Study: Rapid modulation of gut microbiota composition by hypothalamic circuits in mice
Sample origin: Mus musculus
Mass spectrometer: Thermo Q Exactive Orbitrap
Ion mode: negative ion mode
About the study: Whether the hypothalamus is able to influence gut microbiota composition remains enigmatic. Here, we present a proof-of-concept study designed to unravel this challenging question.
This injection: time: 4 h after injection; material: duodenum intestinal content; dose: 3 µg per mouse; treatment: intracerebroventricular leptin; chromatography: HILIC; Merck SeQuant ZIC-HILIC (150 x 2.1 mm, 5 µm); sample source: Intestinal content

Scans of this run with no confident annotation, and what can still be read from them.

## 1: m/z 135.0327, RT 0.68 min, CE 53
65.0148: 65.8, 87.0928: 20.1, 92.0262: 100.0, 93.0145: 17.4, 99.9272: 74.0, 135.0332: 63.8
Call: Mass differences fit HNCO to 92.0262. No confident formula. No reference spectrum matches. The spectrum may be mixed.

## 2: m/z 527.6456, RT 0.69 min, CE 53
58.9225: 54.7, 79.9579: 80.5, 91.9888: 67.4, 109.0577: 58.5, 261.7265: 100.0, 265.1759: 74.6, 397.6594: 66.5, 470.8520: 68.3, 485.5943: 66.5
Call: Likely inorganic or metal-containing ion. (p = 0.65)

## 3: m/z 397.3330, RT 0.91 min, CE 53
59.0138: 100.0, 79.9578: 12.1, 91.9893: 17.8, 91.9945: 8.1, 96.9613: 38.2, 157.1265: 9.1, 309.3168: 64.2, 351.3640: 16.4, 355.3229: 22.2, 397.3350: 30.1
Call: Mass differences fit C2H2O to 355.3229. Assigned ions: 355.3229 C22H43O3-, 309.3168 C21H41O-, 59.0138 C2H3O2-. C24H45O4-; most likely C24H46O4 as [M-H]-. No structure assigned. (p = 0.90).
Structure candidates for C24H46O4 [M-H]-, most likely first: 2-acetyloxydocosanoic acid, CCCCCCCCCCCCCCCCCCCCC(OC(C)=O)C(=O)O, p=30%; not listed, p=70%

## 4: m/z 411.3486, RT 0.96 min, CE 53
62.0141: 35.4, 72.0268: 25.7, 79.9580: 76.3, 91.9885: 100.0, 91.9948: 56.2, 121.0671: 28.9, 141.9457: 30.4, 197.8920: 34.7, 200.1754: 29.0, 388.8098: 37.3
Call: Tentative composition C25H47O4-. This scan alone may not settle the call. Some main peaks are unassigned, so the spectrum may be mixed. The spectrum may be mixed.

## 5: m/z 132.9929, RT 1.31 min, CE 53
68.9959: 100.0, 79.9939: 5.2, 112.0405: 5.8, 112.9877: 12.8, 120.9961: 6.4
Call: Mass differences fit HF to 112.9877. No confident formula. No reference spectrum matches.

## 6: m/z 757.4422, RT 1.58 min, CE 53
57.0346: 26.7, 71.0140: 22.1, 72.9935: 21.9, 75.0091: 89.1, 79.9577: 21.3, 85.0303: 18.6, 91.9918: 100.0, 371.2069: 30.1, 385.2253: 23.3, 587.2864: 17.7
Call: Low-mass fragments fit 75.0091 C2H3O3-, 71.0140 C3H3O2-, 57.0346 C3H5O-. No confident formula. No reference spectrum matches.

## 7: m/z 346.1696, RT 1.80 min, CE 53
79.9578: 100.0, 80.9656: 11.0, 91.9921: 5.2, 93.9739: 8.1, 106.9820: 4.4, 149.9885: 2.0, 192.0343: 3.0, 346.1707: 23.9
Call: C16H28NO5S-; most likely C16H29NO5S as [M-H]-. No structure assigned. (p = 0.88)

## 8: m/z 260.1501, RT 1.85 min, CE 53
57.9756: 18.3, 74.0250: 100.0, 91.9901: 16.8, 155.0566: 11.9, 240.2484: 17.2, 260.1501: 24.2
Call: Tentative composition C12H22NO5-. (p = 0.50)
